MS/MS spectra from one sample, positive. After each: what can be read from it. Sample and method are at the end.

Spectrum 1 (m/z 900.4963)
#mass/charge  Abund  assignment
900.4934  1.000  C45H74NO17+ (precursor)
255.2120  0.114  C19H27+
127.0410  0.082  C9H5N+•
163.0634  0.062  C9H9NO2+•
622.0377  0.054
414.3388  0.042  C27H44NO2+
601.0094  0.039
167.0450  0.037
560.1230  0.037  C22H26NO16+
682.9871  0.035
397.3284  0.034
396.3136  0.033  C23H42NO4+
398.9708  0.033
281.1245  0.033  C11H21O8+
Ion formula probably C45H74NO17+. A better scan would help confirm this. Estimated probability 0.69. tR 134 s.
Chance of each structure for C45H73NO17 [M+H]+: CC1CC(O)C2C(C)C3C(CC4C5CC=C6CC(OC7OC(CO)C(OC8OC(CO)C(O)C(O)C8OC8OC(CO)C(O)C(O)C8O)C(O)C7O)CCC6(C)C5CCC43C)N2C1 14%; not listed 86%

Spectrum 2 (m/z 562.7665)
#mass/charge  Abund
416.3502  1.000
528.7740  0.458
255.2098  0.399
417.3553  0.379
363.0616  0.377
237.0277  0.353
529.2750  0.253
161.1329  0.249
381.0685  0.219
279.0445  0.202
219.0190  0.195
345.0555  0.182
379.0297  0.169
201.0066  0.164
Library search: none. Formula: undetermined. Neutral losses: H2S to 528.7740. Small ions: 161.1329 C12H17+. tR 169 s.

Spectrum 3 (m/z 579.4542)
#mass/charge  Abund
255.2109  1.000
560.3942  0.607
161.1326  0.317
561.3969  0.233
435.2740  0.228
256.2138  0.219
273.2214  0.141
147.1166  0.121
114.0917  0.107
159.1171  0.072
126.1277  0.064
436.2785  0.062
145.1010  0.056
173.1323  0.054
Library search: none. Formula: undetermined. Small ions: 173.1323 C13H17+, 161.1326 C12H17+, 159.1171 C12H15+, 147.1166 C11H15+, 145.1010 C11H13+, 126.1277 C8H16N+, 114.0917 C6H12NO+. tR 169 s.

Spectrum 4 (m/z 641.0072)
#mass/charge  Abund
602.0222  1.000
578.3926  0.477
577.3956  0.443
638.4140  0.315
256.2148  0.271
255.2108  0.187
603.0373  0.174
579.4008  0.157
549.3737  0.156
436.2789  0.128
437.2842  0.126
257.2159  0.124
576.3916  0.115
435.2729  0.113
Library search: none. Formula: undetermined. tR 171 s.

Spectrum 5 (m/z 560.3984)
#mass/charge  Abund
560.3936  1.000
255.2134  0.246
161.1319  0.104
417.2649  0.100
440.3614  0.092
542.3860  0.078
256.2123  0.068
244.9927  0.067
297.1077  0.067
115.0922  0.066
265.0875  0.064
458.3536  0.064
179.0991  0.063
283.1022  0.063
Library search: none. Formula: undetermined. Neutral losses: H2O to 542.3860. Small ions: 161.1319 C12H17+. tR 222 s.

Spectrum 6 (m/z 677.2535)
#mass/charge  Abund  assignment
677.2469  1.000  C37H38N2NaO9+ (precursor)
540.1778  0.065  C33H27NNaO5+
293.0797  0.060
145.0532  0.059  C9H7NO+•
327.1117  0.051
189.1007  0.050  C9H14N2NaO+
341.1153  0.048
243.1019  0.046  C15H15O3+
267.0974  0.046  C12H15N2O5+
177.0537  0.045
650.3660  0.045
576.3649  0.044
622.0372  0.042
234.9933  0.042
Ion formula probably C37H38N2NaO9+. Another ion of the same compound would help confirm this. Estimated probability 0.81. tR 231 s.

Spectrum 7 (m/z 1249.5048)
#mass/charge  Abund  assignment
625.2535  1.000
325.1067  0.946  C19H17O5+
462.1925  0.744
351.0880  0.460
626.2526  0.356
326.1174  0.178  C22H16NO2+
352.0932  0.142
488.1693  0.134
463.1929  0.095
299.1314  0.081
307.0962  0.080  C19H15O4+
489.1703  0.072
648.2164  0.063
655.2681  0.061
Ion formula probably C72H73N4O16+. Another ion of the same compound would help confirm this. Estimated probability 0.89. tR 245 s.

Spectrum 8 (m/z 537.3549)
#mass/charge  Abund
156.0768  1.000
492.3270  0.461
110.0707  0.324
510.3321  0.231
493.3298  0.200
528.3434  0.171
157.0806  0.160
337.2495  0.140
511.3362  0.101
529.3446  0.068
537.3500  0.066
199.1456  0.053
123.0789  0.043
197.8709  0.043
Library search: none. Formula: undetermined. Small ions: 156.0768 C6H10N3O2+, 110.0707 C5H8N3+. Possible markers: 110.0707 (histidine immonium). tR 270 s.

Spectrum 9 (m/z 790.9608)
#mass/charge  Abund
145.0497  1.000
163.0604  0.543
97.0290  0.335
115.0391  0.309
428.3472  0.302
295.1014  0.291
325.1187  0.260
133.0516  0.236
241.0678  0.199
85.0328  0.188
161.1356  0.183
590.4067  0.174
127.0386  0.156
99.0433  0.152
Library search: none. Formula: undetermined. Small ions: 115.0391 C5H7O3+, 97.0290 C5H5O2+. tR 278 s.

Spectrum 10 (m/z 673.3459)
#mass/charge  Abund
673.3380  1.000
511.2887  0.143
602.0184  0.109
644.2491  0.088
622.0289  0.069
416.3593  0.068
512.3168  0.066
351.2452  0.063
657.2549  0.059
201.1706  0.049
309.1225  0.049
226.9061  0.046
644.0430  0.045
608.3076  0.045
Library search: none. Formula: undetermined. Neutral losses: C6H10O5 to 511.2887. tR 317 s.

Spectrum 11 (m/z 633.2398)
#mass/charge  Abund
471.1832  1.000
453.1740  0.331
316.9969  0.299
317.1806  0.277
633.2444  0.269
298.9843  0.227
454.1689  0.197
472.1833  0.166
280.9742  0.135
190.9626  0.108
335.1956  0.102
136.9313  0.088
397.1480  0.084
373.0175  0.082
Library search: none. Formula: undetermined. Neutral losses: C6H10O5 to 471.1832, C6H12O6 to 453.1740. tR 320 s.

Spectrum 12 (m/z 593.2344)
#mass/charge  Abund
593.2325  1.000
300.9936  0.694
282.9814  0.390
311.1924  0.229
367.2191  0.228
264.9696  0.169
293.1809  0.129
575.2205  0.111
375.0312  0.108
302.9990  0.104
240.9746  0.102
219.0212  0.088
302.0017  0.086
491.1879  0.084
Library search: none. Formula: undetermined. Neutral losses: H2O to 575.2205. tR 357 s.

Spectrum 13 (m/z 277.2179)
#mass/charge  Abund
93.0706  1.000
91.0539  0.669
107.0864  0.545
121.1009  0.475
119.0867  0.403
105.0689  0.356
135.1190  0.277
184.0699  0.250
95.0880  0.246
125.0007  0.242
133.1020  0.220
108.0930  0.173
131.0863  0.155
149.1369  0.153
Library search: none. Formula: undetermined. Small ions: 133.1020 C10H13+, 131.0863 C10H11+, 107.0864 C8H11+, 93.0706 C7H9+. tR 387 s.

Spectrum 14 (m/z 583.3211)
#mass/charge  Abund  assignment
265.2535  1.000  C18H33O+
339.2892  0.589  C21H39O3+
247.2414  0.389  C18H31+
135.1156  0.248
558.0193  0.199
266.2562  0.160
121.1022  0.154  C9H13+
123.1174  0.149  C9H15+
248.2412  0.144
149.1321  0.137  C11H17+
340.2992  0.110
104.1084  0.107
177.1638  0.107  C13H21+
125.0922  0.071
Likely formula C27H50O11S ([M+H]+, ion C27H51O11S+). Estimated probability 0.87. tR 429 s.

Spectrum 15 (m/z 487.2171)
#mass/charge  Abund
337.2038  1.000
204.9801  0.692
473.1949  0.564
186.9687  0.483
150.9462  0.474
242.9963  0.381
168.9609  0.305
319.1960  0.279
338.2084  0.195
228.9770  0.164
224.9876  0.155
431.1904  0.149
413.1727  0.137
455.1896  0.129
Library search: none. Formula: undetermined. Neutral losses: CH4O to 455.1896. tR 441 s.

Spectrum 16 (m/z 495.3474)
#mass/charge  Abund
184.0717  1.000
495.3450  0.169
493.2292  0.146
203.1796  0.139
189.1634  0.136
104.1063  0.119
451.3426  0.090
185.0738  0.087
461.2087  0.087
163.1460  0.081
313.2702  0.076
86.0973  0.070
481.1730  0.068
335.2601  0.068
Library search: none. Formula: undetermined. Small ions: 104.1063 C5H14NO+, 86.0973 C5H12N+. tR 457 s.

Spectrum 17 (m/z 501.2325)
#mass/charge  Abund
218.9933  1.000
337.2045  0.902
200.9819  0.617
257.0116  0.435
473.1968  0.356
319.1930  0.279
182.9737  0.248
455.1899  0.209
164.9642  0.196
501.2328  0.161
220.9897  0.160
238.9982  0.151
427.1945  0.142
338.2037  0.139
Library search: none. Formula: undetermined. Neutral losses: C2H6O to 455.1899. tR 471 s.

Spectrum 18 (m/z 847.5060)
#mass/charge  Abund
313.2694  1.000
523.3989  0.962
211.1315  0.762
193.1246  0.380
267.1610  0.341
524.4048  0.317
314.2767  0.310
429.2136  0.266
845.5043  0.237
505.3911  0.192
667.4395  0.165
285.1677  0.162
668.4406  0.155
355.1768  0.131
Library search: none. Formula: undetermined. Neutral losses: C6H12O6 to 667.4395, C12H20O10 to 523.3989. tR 514 s.

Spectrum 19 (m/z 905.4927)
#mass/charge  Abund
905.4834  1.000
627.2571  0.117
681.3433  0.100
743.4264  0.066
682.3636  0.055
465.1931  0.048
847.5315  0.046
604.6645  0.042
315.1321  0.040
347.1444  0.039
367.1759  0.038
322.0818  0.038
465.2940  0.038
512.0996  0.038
Ion formula probably C46H74NaO16+. A better scan would help confirm this. tR 538 s.

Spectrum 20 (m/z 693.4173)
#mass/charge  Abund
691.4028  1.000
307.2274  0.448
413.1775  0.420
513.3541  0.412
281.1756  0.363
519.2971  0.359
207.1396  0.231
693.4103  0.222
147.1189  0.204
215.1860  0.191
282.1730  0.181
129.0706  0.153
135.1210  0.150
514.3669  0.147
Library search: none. Formula: undetermined. Small ions: 129.0706 C10H9+. tR 557 s.

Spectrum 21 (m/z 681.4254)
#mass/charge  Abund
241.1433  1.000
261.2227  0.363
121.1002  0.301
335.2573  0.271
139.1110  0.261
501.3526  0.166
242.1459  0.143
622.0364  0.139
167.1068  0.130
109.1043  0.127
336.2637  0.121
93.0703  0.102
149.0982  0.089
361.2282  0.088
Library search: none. Formula: undetermined. Small ions: 93.0703 C7H9+. tR 564 s.

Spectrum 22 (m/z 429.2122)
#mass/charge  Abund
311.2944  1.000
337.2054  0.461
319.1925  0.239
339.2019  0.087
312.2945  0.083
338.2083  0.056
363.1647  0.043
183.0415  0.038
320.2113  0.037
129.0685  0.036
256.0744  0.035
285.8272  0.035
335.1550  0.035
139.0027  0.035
Ion formula probably C20H30N4NaO5+. The call may need more than this one scan. Much of the strong signal is not assigned to this ion. tR 583 s.

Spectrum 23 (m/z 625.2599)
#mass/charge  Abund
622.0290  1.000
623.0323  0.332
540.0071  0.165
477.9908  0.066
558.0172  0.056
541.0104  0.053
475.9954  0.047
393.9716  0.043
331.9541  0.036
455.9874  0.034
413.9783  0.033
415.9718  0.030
Ion formula probably C36H37N2O8+. Much of the strong signal is not assigned to this ion. tR 643 s.

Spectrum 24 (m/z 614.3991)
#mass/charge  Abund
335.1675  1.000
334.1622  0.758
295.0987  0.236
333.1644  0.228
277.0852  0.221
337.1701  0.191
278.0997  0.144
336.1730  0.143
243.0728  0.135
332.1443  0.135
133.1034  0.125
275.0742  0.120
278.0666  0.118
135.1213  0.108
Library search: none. Formula: undetermined. tR 648 s.

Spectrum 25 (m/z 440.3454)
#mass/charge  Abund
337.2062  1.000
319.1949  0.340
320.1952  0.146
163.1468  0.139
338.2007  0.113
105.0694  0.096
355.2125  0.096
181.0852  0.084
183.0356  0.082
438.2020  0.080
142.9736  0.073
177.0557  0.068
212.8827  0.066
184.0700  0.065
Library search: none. Formula: undetermined. Small ions: 105.0694 C8H9+. tR 649 s.

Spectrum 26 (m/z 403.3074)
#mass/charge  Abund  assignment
171.1378  1.000  C10H19O2+
172.1413  0.172
289.1454  0.130
331.9521  0.110
117.9588  0.108
229.9260  0.105
121.1008  0.099  C9H13+
115.9658  0.096
307.1478  0.087
333.1723  0.080
98.9795  0.078
317.1674  0.073
149.9870  0.071
288.9298  0.067
[M+H]+ of C22H42O6; a weak lead is Triethylene glycol bis(2-ethylhexanoate), CCCCC(CC)C(=O)OCCOCCOCCOC(=O)C(CC)CCCC or something close to it. Estimated probability 0.58. tR 661 s.
Chance of each structure for C22H42O6 [M+H]+: Triethylene glycol bis(2-ethylhexanoate), CCCCC(CC)C(=O)OCCOCCOCCOC(=O)C(CC)CCCC 15%; not listed 85%

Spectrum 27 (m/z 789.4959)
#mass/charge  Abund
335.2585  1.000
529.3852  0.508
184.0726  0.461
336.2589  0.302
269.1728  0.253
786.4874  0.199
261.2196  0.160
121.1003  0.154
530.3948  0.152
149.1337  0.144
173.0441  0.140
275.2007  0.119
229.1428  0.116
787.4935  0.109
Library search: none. Formula: undetermined. tR 676 s.

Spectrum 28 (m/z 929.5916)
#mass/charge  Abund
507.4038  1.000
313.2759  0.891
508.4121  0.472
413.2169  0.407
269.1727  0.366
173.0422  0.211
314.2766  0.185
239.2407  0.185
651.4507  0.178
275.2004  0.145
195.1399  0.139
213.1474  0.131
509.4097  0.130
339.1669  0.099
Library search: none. Formula: undetermined. tR 680 s.

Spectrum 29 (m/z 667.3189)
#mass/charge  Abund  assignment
575.2673  1.000  C35H35N4O4+ (C3H8O3 lost)
622.0290  0.416
576.2657  0.303  C36H36N2O5+•
635.2866  0.221  C37H39N4O6+ (CH4O lost)
603.2610  0.137  C36H35N4O5+ (C2H8O2 lost)
636.2941  0.125  C37H40N4O6+•
534.2164  0.095  C36H28N3O2+
577.2682  0.088
99.0822  0.069
623.0490  0.062
547.2354  0.060  C33H31N4O4+
635.2018  0.051
476.2205  0.050
501.2255  0.047  C31H33O6+
Likely formula C38H42N4O7 ([M+H]+, ion C38H43N4O7+). Estimated probability 0.90. tR 690 s.

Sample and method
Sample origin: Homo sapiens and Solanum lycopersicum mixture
MS platform: maXis
Study design: Benchmark dataset of defined mixtures of four extracts (NIST human serum, two human fecal samples, tomato seedling) at different ratios, run in triplicate. Three chromatographic conditions were run on a qTOF to test ordination methods.
Serum percent: 25
Extract: 70/30 methanol/water, SPE Oasis HLB
Material: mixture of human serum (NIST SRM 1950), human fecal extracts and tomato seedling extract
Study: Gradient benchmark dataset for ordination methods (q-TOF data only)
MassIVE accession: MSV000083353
